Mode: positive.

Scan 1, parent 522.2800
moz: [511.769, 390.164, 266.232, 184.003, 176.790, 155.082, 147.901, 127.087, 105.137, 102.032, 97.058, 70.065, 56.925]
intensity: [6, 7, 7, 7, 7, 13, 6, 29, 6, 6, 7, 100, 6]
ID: Small ions: 155.082 C7H11N2O2+, 127.087 C6H11N2O+, 70.065 C4H8N+. Formula: undetermined. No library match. Retention 57 s.

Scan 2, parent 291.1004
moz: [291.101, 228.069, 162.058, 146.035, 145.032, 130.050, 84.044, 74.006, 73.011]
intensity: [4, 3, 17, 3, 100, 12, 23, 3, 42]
ann: ["C11H19N2O5S+ precursor", null, "C6H12NO2S+", null, "C6H9O2S+", "C5H8NO3+", "C4H6NO+", null, "C3H5S+"]
ID: Tentatively CC=CSCC(NC(=O)CCC(N)C(=O)O)C(=O)O (C11H18N2O5S, [M+H]+). Class: Carboxylic acids and derivatives. Retention 42 s.
Candidates for C11H18N2O5S [M+H]+, with the chance of each: CC=CSCC(NC(=O)CCC(N)C(=O)O)C(=O)O 0.64; none of these 0.36

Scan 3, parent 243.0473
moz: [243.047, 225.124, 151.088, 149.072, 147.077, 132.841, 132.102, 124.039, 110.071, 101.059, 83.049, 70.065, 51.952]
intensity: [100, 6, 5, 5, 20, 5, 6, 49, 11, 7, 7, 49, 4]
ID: Small ions: 124.039 C6H6NO2+, 101.059 C5H9O2+, 83.049 C5H7O+. Formula: undetermined. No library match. Retention 46 s.

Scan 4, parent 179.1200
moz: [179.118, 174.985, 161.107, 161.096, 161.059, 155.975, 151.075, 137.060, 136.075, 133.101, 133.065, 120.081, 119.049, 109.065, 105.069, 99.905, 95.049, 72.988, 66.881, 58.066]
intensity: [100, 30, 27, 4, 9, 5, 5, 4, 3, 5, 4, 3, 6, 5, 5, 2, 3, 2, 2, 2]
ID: Small ions: 120.081 C8H10N+, 95.049 C6H7O+, 58.066 C3H8N+. Formula: undetermined. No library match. Retention 86 s.

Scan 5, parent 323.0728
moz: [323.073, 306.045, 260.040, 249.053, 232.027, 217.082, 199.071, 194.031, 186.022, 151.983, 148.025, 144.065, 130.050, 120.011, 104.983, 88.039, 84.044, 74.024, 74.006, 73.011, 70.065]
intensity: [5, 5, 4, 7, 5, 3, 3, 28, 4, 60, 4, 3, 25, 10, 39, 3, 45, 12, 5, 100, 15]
ann: ["C11H19N2O5S2+ precursor", null, "C10H14NO3S2+ (loss of CH5NO2)", "C8H13N2O5S+ (piece *SCC(NC(=O)CCC(N)C(=O)O)C(=O)O)", "C8H10NO5S+ (loss of C3H9NS)", null, null, "C6H12NO2S2+ (piece *NC(CSSCC=C)C(=O)O)", "C7H8NO3S+", "C3H6NO2S2+", null, null, "C5H8NO3+ (piece *C(=O)CCC(N)C(=O)O)", "C3H6NO2S+", null, null, "C4H6NO+", "C2H4NO2+", "C2H4NS+", "C3H5S+", "C4H8N+"]
ID: [M+H]+ of C11H18N2O5S2, probably gamma-glutamyl-S-allylmercaptocysteine, C=CCSSCC(NC(=O)CCC(N)C(=O)O)C(=O)O. Class: Carboxylic acids and derivatives. Retention 128 s.
Candidates for C11H18N2O5S2 [M+H]+, with the chance of each: gamma-glutamyl-S-allylmercaptocysteine, C=CCSSCC(NC(=O)CCC(N)C(=O)O)C(=O)O 0.73; none of these 0.27

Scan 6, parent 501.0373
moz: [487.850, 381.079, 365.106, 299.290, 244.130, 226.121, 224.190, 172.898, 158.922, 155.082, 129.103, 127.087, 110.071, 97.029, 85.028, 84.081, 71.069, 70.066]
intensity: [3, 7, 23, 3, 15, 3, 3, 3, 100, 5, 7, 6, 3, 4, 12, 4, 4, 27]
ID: Small ions: 155.082 C7H11N2O2+, 129.103 C6H13N2O+, 127.087 C6H11N2O+, 85.028 C4H5O2+, 70.066 C4H8N+. Formula: undetermined. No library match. Retention 20 s.

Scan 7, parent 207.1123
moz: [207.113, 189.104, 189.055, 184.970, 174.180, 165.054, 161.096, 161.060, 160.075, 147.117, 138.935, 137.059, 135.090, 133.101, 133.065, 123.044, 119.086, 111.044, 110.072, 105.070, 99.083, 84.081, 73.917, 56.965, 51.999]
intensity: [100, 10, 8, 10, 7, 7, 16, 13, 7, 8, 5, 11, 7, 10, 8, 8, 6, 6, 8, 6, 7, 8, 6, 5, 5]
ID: Tentative composition C11H15N2O2+. Retention 45 s.

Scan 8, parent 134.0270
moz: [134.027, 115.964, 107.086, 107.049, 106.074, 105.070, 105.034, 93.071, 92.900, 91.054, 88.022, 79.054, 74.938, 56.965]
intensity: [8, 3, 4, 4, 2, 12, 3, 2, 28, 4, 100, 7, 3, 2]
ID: Losses from the precursor: CH2O2 to 88.022. Formula: undetermined. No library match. Retention 97 s.

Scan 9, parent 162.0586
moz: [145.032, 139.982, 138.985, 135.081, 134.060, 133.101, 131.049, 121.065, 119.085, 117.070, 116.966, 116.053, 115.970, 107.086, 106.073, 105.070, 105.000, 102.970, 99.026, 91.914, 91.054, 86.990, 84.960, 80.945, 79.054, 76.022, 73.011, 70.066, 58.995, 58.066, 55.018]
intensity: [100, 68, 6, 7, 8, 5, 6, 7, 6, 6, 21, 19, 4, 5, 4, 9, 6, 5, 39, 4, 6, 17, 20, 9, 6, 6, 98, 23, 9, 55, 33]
ann: ["C6H9O2S+ (loss of NH3)", null, null, null, null, null, null, null, null, null, null, "C5H10NS+ (loss of CH2O2)", null, null, null, null, "C3H5O2S+ (loss of C3H7N)", null, "C5H7S+ (loss of CH5NO2)", null, null, "C3H3OS+ (loss of C3H9NO)", null, null, "C6H7+ (loss of H5NO2S)", "C2H6NS+ (loss of C4H6O2)", "C3H5S+ (loss of C3H7NO2)", "C4H8N+ (loss of C2H4O2S)", "C2H3S+", "C3H8N+", "C3H3O+"]
ID: Ion C6H12NO2S+, likely [M+H]+ of C6H11NO2S; structure open. Class: Carboxylic acids and derivatives. Retention 60 s.

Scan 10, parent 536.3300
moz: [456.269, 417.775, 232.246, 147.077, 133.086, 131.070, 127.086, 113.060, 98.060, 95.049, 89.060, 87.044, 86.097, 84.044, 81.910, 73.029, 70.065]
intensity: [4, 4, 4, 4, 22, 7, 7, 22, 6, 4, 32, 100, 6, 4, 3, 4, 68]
ann: [null, null, null, null, "C6H13O3+", "C6H11O3+", null, "C6H9O2+", null, null, "C4H9O2+", "C4H7O2+", null, null, null, "C3H5O2+", null]
ID: Tentative composition C22H50NO13+. Retention 165 s.

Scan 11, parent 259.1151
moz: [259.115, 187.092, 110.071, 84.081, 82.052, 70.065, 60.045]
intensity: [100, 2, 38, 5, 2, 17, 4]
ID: Small ions: 110.071 C5H8N3+, 84.081 C5H10N+, 70.065 C4H8N+, 60.045 C2H6NO+. Candidate ion formulas, none certain: C8H15N6O4+ (91% of fragment height). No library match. Retention 122 s.

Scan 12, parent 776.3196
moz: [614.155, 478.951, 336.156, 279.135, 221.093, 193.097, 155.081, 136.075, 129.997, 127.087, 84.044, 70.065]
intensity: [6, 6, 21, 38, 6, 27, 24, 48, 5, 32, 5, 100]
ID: Small ions: 155.081 C7H11N2O2+, 127.087 C6H11N2O+, 84.044 C4H6NO+, 70.065 C4H8N+. Formula: undetermined. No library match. Retention 170 s.

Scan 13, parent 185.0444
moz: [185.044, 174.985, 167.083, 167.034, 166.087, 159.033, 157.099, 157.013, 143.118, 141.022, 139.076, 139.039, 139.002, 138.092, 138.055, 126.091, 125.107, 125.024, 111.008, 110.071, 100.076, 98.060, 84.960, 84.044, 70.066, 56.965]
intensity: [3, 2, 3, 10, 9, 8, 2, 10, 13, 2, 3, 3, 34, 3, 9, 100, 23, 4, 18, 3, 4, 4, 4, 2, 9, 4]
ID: Tentative composition C8H9O5+. The call may need more than this one scan. Some main peaks are unassigned, so the spectrum may be mixed. Retention 46 s.

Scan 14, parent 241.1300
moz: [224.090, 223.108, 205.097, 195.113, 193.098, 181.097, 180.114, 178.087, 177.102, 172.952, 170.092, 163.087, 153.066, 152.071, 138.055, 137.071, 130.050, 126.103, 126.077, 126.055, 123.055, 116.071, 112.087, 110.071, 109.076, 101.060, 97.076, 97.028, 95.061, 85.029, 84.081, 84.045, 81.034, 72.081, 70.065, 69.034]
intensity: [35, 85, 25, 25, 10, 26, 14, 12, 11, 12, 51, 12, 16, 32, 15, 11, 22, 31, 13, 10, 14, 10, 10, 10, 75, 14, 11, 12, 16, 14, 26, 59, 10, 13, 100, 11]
ann: [null, null, null, null, null, "C9H13N2O2+ (loss of CH4N2O)", "C9H14N3O+ (loss of CH3NO2)", null, null, null, "C7H12N3O2+ (loss of C3H5NO)", "C9H11N2O+ (loss of CH6N2O2)", "C7H9N2O2+ (loss of C3H8N2O)", "C8H10NO2+ (loss of C2H7N3O)", "C7H8NO2+", "C7H9N2O+", "C5H8NO3+", "C6H12N3+", null, "C6H8NO2+", "C6H7N2O+", "C5H10NO2+", "C5H10N3+", "C5H8N3+", "C6H9N2+", "C5H9O2+", "C5H9N2+", "C5H5O2+", "C5H7N2+", "C4H5O2+", "C5H10N+", "C4H6NO+", "C5H5O+", "C4H10N+", "C4H8N+", "C4H5O+"]
ID: Tentatively Anserine, Cn1cncc1CC(NC(=O)CCN)C(=O)O (C10H16N4O3, [M+H]+). Retention 20 s.
Candidates for C10H16N4O3 [M+H]+, with the chance of each: Anserine, Cn1cncc1CC(NC(=O)CCN)C(=O)O 0.56; Balenine, Cn1cnc(CC(NC(=O)CCN)C(=O)O)c1 0.06; none of these 0.38

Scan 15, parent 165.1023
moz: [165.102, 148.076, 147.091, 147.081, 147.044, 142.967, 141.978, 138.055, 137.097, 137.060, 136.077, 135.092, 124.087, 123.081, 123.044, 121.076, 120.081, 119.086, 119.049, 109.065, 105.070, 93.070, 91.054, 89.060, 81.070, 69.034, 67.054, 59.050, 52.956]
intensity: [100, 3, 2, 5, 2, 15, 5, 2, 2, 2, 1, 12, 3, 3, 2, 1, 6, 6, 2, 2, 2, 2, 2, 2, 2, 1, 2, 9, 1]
ann: ["C9H13N2O+ precursor", "C9H10NO+ (loss of NH3)", "C9H11N2+ (loss of H2O)", null, null, null, null, null, null, null, null, "C8H11N2+ (loss of CH2O)", null, "C8H11O+ (loss of CH2N2)", null, "C7H9N2+ (loss of C2H4O)", "C8H10N+ (loss of CH3NO)", null, "C8H7O+ (loss of CH6N2)", "C7H9O+ (loss of C2H4N2)", "C8H9+ (loss of CH4N2O)", "C7H9+ (loss of C2H4N2O)", "C7H7+ (loss of C2H6N2O)", null, "C6H9+ (loss of C3H4N2O)", "C4H5O+ (loss of C5H8N2)", "C5H7+ (loss of C4H6N2O)", "C3H7O+", null]
ID: Ion C9H13N2O+, likely [M+H]+ of C9H12N2O; structure open. Retention 147 s.

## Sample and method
Organism or sample type: Homo sapiens
Acquired on: Q Exactive
Sample: material: saliva; extract: 80% methanol; time: 19:00 h
Data set: SEED - Saliva Dataset
